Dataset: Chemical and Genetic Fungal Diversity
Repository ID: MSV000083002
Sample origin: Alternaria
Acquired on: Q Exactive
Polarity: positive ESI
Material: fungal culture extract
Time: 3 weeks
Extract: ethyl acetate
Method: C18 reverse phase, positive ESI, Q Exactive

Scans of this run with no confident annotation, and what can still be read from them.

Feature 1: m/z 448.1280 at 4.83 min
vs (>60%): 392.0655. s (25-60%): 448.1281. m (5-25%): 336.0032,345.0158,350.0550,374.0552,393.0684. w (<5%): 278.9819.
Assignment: Likely metal adduct ion.

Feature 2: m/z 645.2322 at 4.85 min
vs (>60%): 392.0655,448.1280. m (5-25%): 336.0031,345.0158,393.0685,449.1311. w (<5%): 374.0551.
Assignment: Best ion formula, uncertain: C33H39O13+. The selected precursor is its M+2 isotope peak.

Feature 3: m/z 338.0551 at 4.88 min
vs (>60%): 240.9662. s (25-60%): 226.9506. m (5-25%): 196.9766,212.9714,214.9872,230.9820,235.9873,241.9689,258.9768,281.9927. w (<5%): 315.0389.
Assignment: Likely inorganic or metal-containing ion.

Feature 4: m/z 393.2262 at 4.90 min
vs (>60%): 101.0596 [C5H9O2+],287.0696,315.0645,333.0751,375.0876. s (25-60%): 85.0282 [C4H5O2+],109.1010 [C8H13+],119.0853 [C9H11+],129.0544 [C6H9O3+],133.1009 [C10H13+],145.1010 [C11H13+],159.1165 [C12H15+],173.1321 [C13H17+],221.1531 [C14H21O2+],316.0701,337.0061,346.0187,393.2278 [C22H33O6+ precursor].
Assignment: C22H33O6+; most likely C22H32O6 as [M+H]+. No structure assigned. This scan alone may not settle the call.
Ranked candidates for C22H32O6 [M+H]+: Epoxyphomalin C, C=C1C(O)C(O)C2(CC3C(C)=CCC4C(C)(C(=O)O)CCCC34C)OC2C1O 0.47 | something else 0.53

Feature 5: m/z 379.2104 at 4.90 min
vs (>60%): 69.0699 [C5H9+],109.1010 [C8H13+],119.0853 [C9H11+],343.1884,361.1989,379.2092 [C21H31O6+ precursor]. s (25-60%): 87.0439 [C4H7O2+],95.0490 [C6H7O+],121.1010,123.0438 [C7H7O2+],133.1010 [C10H13+],145.1010 [C11H13+],147.1165 [C11H15+],187.1479 [C14H19+],189.1635 [C14H21+],221.1530 [C14H21O2+],315.1946 [C20H27O3+],343.2260.
Assignment: The ion is C21H31O6+.

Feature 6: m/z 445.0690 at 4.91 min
vs (>60%): 427.0584 [C20H15N2O7S+],445.0689 [C20H17N2O8S+ precursor]. s (25-60%): 390.0704. m (5-25%): 282.0755 [C16H12NO4+],298.0504,310.0706 [C17H12NO5+],314.0478 [C16H12NO4S+],326.0467 [C17H12NO4S+],334.0079,342.0456,353.0782,370.0370 [C18H12NO6S+],381.0530 [C19H13N2O5S+],399.0750,409.2726,427.2827,428.0615. w (<5%): 344.0579 [C17H14NO5S+].
Assignment: Best ion formula, uncertain: C20H17N2O8S+. This scan alone may not settle the call.

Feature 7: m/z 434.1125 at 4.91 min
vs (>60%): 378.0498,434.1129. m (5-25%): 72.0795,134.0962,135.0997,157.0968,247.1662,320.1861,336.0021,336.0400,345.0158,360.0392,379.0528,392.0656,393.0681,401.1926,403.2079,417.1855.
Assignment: Mass differences fit C3H6 to 392.0656, C4H8 to 378.0498. By mass alone: 157.0968 C7H13N2O2+, 134.0962 C9H12N+. No formula scored well. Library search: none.

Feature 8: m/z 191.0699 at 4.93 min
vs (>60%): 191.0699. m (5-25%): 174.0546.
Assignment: The ion is C11H11O3+. This scan alone may not settle the call.

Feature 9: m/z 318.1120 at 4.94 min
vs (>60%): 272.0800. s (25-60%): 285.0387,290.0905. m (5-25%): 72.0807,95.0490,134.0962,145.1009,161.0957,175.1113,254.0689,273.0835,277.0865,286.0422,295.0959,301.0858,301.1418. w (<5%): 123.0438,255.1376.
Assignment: By mass alone: 134.0962 C9H12N+, 95.0490 C6H7O+, 72.0807 C4H10N+. No formula scored well. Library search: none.

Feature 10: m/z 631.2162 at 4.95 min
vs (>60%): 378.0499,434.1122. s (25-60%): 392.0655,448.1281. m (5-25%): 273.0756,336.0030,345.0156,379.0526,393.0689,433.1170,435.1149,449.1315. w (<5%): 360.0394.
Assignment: No formula scored well. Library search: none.

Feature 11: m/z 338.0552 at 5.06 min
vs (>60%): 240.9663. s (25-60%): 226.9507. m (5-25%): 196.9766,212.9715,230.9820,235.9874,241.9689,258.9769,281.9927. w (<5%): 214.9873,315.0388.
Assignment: Likely inorganic or metal-containing ion.

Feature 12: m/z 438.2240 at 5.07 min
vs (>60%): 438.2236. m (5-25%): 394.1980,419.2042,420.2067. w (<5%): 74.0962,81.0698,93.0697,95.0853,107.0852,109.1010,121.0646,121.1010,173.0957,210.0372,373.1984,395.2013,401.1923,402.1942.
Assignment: C24H33NNaO5+; most likely C24H33NO5 as [M+Na]+. No structure assigned.

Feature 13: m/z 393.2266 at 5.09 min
vs (>60%): 337.0060,346.0189. s (25-60%): 69.0699 [C5H9+],85.0283 [C4H5O2+],109.1010 [C8H13+],149.0231 [C8H5O3+],153.0544 [C8H9O3+],336.0005,357.2056 [C22H29O4+],375.0563,375.2175,393.2271 [C22H33O6+ precursor]. m (5-25%): 119.0853 [C9H11+],279.9852,294.9951,325.1791 [C21H25O3+],343.1896 [C21H27O4+],351.0567.
Assignment: C22H33O6+; most likely C22H32O6 as [M+H]+. No structure assigned.
Ranked candidates for C22H32O6 [M+H]+: Epoxyphomalin C, C=C1C(O)C(O)C2(CC3C(C)=CCC4C(C)(C(=O)O)CCCC34C)OC2C1O 0.15 | something else 0.85

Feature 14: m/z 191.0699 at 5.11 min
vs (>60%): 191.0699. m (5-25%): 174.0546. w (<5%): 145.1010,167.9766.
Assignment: Best ion formula, uncertain: C11H11O3+. This scan alone may not settle the call.

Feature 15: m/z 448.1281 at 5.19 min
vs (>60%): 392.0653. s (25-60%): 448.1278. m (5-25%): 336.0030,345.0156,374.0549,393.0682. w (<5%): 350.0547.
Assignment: Likely metal adduct ion.

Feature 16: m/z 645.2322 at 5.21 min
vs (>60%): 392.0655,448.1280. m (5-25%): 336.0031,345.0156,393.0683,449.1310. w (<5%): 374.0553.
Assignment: Best ion formula, uncertain: C33H39O13+. The selected precursor is its M+2 isotope peak.

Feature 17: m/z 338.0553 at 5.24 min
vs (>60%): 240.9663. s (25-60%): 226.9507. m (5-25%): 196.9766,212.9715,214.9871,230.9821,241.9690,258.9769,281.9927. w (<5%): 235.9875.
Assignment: Likely inorganic or metal-containing ion.

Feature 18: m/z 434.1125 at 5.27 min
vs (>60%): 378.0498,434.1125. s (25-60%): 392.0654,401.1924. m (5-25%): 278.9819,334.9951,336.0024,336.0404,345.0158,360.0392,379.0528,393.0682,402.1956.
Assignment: Mass differences fit C3H6 to 392.0654, C4H8 to 378.0498. No formula scored well. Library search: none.

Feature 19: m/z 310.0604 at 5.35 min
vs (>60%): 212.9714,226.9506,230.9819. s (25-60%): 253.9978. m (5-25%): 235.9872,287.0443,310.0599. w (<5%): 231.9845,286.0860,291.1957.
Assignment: Likely inorganic or metal-containing ion.

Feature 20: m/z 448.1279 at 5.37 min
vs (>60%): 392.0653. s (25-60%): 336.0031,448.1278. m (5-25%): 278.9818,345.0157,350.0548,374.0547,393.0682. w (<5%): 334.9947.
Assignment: Likely metal adduct ion.

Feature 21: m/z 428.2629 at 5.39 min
vs (>60%): 269.1895 [C19H25O+],409.2723. s (25-60%): 121.0645 [C8H9O+],214.1069 [C10H16NO4+],221.1529 [C14H21O2+],229.1580 [C16H21O+],251.1789 [C19H23+],267.1739 [C19H23O+],313.2152 [C21H29O2+],343.1900 [C21H27O4+],410.2754,411.2879. m (5-25%): 81.0697 [C6H9+],95.0854 [C7H11+],107.0853 [C8H11+],119.0853 [C9H11+],145.1008 [C11H13+],159.1165 [C12H15+].
Assignment: The ion is C22H38NO7+. This scan alone may not settle the call.

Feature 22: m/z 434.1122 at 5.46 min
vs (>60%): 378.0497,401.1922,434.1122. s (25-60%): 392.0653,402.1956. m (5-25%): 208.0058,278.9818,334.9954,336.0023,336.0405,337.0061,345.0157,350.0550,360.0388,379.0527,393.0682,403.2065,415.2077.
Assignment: Mass differences fit C3H6 to 392.0653, C4H8 to 378.0497. No formula scored well. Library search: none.

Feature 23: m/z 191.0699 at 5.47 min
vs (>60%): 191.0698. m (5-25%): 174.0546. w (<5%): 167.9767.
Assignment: The ion is C11H11O3+. This scan alone may not settle the call.

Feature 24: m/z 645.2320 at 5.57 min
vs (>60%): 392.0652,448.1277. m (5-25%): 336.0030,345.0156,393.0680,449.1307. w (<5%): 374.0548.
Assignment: Best ion formula, uncertain: C33H39O13+. The selected precursor is its M+2 isotope peak.

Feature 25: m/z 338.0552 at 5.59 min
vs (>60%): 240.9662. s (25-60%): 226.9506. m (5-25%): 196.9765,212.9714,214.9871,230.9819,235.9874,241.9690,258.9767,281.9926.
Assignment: Likely inorganic or metal-containing ion.
